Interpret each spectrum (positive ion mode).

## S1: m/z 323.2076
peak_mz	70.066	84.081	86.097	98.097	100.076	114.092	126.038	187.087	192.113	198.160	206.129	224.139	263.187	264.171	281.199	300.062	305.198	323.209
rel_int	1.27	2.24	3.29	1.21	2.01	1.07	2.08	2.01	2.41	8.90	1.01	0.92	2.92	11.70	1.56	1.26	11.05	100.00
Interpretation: Tentative composition C16H27N4O3+. Retention 343 s.
Ranked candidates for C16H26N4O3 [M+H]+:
0.11 CC(=O)NCC1C(=O)N2CC(NC(C)=O)CC2CN1CC1CC1
0.89 something else
Peak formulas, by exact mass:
70.066 C4H8N+
84.081 C5H10N+
86.097 C5H12N+
98.097 C6H12N+
100.076 C5H10NO+
114.092 C6H12NO+
198.160 C10H20N3O+
206.129 C11H16N3O+
224.139 C11H18N3O2+ (loss of C5H9NO)
263.187 C14H23N4O+ (loss of C2H4O2)
264.171 C14H22N3O2+ (loss of C2H5NO)
281.199 C14H25N4O2+ (loss of C2H2O)
305.198 C16H25N4O2+ (loss of H2O)
323.209 precursor

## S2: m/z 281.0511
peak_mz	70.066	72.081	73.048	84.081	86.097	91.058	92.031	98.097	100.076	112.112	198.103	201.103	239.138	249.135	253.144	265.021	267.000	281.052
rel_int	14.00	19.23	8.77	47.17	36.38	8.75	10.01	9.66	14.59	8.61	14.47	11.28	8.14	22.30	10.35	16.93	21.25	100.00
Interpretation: Likely siloxane background ion. This scan alone may not settle the call. Retention 345 s.

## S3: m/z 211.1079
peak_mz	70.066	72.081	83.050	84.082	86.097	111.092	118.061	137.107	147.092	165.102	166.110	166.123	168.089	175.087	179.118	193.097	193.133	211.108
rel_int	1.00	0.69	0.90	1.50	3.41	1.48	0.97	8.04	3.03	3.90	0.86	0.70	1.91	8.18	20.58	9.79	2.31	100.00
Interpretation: Ion formula C10H15N2O3+; adduct and structure open. Retention 345 s.
Peak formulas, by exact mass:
70.066 C4H8N+
83.050 C5H7O+
84.082 C5H10N+
86.097 C5H12N+
111.092 C6H11N2+
137.107 C8H13N2+ (loss of C2H2O3)
147.092 C9H11N2+ (loss of CH2O2 + H2O)
165.102 C9H13N2O+ (loss of CH2O2)
175.087 C10H11N2O+ (loss of 2 H2O)
193.097 C10H13N2O2+ (loss of H2O)
211.108 precursor

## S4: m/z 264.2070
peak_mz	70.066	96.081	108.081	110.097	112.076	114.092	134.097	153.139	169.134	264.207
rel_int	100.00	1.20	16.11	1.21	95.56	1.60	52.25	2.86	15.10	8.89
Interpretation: Ion C15H26N3O+, likely [M+H]+ of C15H25N3O; structure open. Retention 347 s.
Peak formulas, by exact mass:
70.066 C4H8N+
108.081 C7H10N+
112.076 C6H10NO+
134.097 C9H12N+
169.134 C9H17N2O+ (loss of C6H9N)
264.207 precursor

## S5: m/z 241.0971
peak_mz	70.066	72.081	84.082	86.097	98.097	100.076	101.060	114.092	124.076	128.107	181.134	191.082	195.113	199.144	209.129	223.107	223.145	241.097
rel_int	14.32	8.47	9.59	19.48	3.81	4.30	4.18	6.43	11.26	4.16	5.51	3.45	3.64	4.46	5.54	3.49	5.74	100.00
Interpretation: Tentative composition C14H13N2O2+. Retention 349 s.

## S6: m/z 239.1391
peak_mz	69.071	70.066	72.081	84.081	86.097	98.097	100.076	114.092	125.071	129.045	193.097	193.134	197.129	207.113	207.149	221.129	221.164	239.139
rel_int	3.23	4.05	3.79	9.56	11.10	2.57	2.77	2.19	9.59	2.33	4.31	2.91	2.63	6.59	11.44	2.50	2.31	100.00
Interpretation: Ion C12H19N2O3+, likely [M+H]+ of C12H18N2O3; structure open. Retention 349 s.
Ranked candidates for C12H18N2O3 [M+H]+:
0.20 COc1ncccc1NC(=O)CCCCCO (in silico)
0.80 something else
Peak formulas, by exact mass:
69.071 C5H9+
70.066 C4H8N+
72.081 C4H10N+
84.081 C5H10N+
86.097 C5H12N+
98.097 C6H12N+
100.076 C5H10NO+
114.092 C6H12NO+
125.071 C6H9N2O+
129.045 C8H5N2+
193.134 C11H17N2O+ (loss of CH2O2)
197.129 C10H17N2O2+ (loss of C2H2O)
207.113 C11H15N2O2+ (loss of CH4O)
221.129 C12H17N2O2+ (loss of H2O)
239.139 precursor

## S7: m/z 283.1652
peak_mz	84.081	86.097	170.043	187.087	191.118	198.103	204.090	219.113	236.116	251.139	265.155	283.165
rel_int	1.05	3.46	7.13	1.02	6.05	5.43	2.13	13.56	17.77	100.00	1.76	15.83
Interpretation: Tentative composition C14H23N2O4+. Retention 352 s.

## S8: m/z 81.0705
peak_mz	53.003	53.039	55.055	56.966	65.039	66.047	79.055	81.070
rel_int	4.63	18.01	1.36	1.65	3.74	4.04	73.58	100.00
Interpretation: Neutral losses: C2H4 to 53.039. Small ions: 79.055 C6H7+, 65.039 C5H5+. Retention 352 s.

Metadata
Organism or sample type: Caenorhabditis elegans
Instrument: Q Exactive HF
Study design: Comparative metabolomics of C. elegans mutants lacking lysosome-related organelles (glo-1) or carboxylesterases (cest genes) against wild type, to find which modular ascarosides and glucosides depend on them. Worm body (endo) and spent medium (exo) extracts were analysed.
Sample metadata: method: MS2 acquisition: top5; genotype: glo-1 null mutant; material: spent medium (exo-metabolome)
Study: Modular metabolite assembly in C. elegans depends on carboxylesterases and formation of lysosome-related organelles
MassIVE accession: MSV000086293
